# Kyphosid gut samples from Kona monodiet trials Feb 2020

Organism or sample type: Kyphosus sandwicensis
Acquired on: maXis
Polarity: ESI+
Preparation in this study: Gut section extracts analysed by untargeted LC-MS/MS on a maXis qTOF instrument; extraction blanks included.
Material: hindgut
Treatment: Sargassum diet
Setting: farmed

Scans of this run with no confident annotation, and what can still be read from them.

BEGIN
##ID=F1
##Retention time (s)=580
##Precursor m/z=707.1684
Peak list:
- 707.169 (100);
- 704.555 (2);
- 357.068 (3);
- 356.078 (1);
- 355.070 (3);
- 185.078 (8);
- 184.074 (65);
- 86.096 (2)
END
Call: Likely siloxane background ion. This scan alone may not settle the call.

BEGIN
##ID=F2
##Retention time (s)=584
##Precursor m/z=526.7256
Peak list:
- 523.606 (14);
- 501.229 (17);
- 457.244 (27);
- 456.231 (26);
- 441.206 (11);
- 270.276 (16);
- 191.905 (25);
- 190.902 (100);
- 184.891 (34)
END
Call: Likely inorganic or metal-containing ion. This scan alone may not settle the call.

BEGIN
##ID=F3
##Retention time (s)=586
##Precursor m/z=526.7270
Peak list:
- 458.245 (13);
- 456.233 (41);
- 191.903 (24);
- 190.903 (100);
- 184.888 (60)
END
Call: Likely inorganic or metal-containing ion.
